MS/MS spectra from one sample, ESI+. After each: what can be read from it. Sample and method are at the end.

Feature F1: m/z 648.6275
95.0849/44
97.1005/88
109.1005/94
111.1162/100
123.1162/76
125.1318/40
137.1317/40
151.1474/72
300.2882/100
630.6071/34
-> Formula candidates: C42H82NO3+ (76% of fragment height). The first would be C42H81NO3 as [M+H]+. Under C42H82NO3+: main product ions: 300.2882 C18H38NO2+, 151.1474 C11H19+, 137.1317 C10H17+, 125.1318 C9H17+, 123.1162 C9H15+, 111.1162 C8H15+, 109.1005 C8H13+, 97.1005 C7H13+, 95.0849 C7H11+. RT 65.1 min.

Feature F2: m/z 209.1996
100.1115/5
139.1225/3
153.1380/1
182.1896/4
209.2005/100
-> Ion C13H25N2+, likely [M+H]+ of C13H24N2; structure open. RT 65.6 min.
Peak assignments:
  100.1115 C6H14N+
  139.1225 C8H15N2+ loss of C5H10
  153.1380 C9H17N2+ loss of C4H8
  182.1896 C12H24N+ loss of HCN
  209.2005 C13H25N2+ precursor

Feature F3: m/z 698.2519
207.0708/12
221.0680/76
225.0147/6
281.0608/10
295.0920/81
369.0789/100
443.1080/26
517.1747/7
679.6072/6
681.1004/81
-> Likely siloxane background ion. A better scan would help confirm this. RT 64.6 min.

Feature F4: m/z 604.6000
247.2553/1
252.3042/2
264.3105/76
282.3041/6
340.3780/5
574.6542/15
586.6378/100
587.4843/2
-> The ion is C40H78NO2+. A better scan would help confirm this. Some main peaks are unassigned, so the spectrum may be mixed. RT 64.7 min.

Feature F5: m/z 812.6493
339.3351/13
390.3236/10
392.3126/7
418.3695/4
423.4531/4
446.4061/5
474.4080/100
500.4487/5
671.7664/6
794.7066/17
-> The ion is C47H91NO7P+. A better scan would help confirm this. RT 65.7 min.

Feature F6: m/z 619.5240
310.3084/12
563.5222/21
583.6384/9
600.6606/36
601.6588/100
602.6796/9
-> Tentative composition C37H72NaO5+. This ion alone may not settle the call. RT 64.4 min.

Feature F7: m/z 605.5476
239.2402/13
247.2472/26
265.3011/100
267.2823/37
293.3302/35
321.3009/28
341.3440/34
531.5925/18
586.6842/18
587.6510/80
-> The ion is C39H73O4+. A better scan would help confirm this. RT 64.4 min.

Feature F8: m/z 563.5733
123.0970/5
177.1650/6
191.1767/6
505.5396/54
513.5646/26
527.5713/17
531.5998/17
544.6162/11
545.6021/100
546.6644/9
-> The ion is C38H75O2+. A better scan would help confirm this. RT 65.9 min.

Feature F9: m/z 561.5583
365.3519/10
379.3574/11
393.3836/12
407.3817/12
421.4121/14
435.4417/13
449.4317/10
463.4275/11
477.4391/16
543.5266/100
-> Tentative composition C38H73O2+. A better scan would help confirm this. Some main peaks are unassigned, so the spectrum may be mixed. RT 64.3 min.

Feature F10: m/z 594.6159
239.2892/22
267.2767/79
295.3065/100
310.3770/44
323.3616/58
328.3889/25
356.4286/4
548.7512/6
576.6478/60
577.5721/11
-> Tentative composition C39H80NO2+. A better scan would help confirm this. RT 64.5 min.

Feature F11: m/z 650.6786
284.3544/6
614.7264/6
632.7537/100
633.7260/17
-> Likely inorganic or metal-containing ion. RT 65.9 min.

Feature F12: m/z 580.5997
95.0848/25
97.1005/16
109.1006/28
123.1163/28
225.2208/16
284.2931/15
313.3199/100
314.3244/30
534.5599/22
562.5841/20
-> Tentative composition C38H78NO2+. A better scan would help confirm this. RT 65.3 min.
Peak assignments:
  95.0848 C7H11+
  97.1005 C7H13+
  109.1006 C8H13+
  123.1163 C9H15+
  225.2208 C15H29O+
  284.2931 C18H38NO+
  534.5599 C36H72NO+ loss of C2H6O

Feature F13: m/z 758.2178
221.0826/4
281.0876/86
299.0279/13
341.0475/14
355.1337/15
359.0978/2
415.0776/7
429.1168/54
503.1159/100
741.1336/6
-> Likely siloxane background ion. A better scan would help confirm this. RT 64.5 min.

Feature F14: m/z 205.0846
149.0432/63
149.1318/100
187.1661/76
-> Tentative composition C12H13O3+. RT 65.3 min.

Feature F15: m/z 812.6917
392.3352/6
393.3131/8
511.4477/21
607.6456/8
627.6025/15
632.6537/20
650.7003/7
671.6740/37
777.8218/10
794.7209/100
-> Tentative composition C48H94NO8+. A better scan would help confirm this. Some main peaks are unassigned, so the spectrum may be mixed. RT 64.4 min.

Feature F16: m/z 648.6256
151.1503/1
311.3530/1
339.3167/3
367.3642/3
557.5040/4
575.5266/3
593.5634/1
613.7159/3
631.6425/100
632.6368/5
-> Tentative composition C42H82NO3+. A better scan would help confirm this. Some main peaks are unassigned, so the spectrum may be mixed. RT 64.6 min.

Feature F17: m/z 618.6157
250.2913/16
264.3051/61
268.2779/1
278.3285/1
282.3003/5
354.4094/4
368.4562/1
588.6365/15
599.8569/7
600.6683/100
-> Tentative composition C41H80NO2+. A better scan would help confirm this. Some main peaks are unassigned, so the spectrum may be mixed. RT 65.8 min.

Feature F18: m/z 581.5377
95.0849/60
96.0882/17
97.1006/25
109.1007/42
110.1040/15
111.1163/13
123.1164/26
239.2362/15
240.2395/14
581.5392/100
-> Tentative composition C37H71O4+. What was isolated is the M+2 isotope of that ion. RT 64.3 min.

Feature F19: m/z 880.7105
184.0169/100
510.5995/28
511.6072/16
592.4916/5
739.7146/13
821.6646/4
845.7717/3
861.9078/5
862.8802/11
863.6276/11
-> Tentative composition C52H99NO7P+. RT 66.0 min.

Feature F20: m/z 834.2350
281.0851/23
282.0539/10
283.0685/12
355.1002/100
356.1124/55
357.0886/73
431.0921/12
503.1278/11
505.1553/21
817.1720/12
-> Likely siloxane background ion. A better scan would help confirm this. RT 66.1 min.

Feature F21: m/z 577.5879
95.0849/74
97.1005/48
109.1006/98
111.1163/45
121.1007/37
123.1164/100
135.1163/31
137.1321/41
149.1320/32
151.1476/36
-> Ion C39H77O2+, likely [M+H]+ of C39H76O2; structure open. RT 65.5 min.
Peak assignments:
  95.0849 C7H11+
  97.1005 C7H13+
  109.1006 C8H13+
  111.1163 C8H15+
  121.1007 C9H13+
  123.1164 C9H15+
  135.1163 C10H15+
  137.1321 C10H17+
  149.1320 C11H17+
  151.1476 C11H19+

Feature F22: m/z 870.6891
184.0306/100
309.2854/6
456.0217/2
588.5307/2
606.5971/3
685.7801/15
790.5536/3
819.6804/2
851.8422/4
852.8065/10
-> Tentative composition C50H97NO8P+. RT 64.8 min.

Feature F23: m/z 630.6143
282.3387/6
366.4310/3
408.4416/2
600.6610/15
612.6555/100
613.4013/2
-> Likely inorganic or metal-containing ion. RT 64.6 min.

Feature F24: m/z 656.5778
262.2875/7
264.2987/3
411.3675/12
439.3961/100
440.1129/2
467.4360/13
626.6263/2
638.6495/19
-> The ion is C39H78NO6+. A better scan would help confirm this. RT 65.2 min.

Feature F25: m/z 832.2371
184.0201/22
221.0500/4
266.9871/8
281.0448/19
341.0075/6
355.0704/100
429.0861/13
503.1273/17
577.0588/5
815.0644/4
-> Likely siloxane background ion. A better scan would help confirm this. RT 66.0 min.

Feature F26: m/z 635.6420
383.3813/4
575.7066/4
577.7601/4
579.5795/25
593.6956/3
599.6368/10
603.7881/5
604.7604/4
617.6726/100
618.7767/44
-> Likely inorganic or metal-containing ion. RT 65.7 min.

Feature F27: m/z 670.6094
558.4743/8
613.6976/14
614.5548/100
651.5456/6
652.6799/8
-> Likely inorganic or metal-containing ion. RT 64.8 min.

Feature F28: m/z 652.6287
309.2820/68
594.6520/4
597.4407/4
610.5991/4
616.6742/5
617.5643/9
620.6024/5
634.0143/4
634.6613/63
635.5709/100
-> Likely inorganic or metal-containing ion. RT 64.8 min.

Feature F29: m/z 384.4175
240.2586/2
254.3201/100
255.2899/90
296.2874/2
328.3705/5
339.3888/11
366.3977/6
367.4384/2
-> The ion is C25H54NO+. A better scan would help confirm this. RT 65.5 min.

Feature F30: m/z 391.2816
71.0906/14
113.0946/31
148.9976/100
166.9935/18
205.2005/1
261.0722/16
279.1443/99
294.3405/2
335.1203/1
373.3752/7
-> Tentative composition C24H39O4+. A better scan would help confirm this. Some main peaks are unassigned, so the spectrum may be mixed. RT 64.9 min.

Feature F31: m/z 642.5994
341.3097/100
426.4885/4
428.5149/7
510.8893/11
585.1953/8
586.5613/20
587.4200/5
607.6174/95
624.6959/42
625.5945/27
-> The ion is C39H80NO5+. RT 66.0 min.

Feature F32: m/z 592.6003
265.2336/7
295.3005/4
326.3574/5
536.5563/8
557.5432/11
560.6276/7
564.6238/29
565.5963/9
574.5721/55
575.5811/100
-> The ion is C39H78NO2+. A better scan would help confirm this. RT 64.8 min.

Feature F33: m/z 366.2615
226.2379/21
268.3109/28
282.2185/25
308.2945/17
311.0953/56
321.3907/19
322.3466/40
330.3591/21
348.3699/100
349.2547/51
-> Tentative composition C21H36NO4+. RT 65.5 min.

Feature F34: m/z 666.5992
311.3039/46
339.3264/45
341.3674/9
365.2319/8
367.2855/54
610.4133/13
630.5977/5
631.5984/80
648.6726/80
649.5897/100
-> Tentative composition C41H80NO5+. A better scan would help confirm this. Some main peaks are unassigned, so the spectrum may be mixed. RT 64.7 min.

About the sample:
Sample origin: Homo sapiens
MS platform: LTQ Orbitrap Velos
Preparation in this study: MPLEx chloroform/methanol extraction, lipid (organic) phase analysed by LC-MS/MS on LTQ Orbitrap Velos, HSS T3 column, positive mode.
This injection: treatment: icMERS-CoV infection; material: primary human microvascular endothelial cells; method: lipidomics, positive mode, HSS T3 column, LTQ Orbitrap Velos; time: 36 h; extract: MPLEx chloroform phase (lipids)
Project: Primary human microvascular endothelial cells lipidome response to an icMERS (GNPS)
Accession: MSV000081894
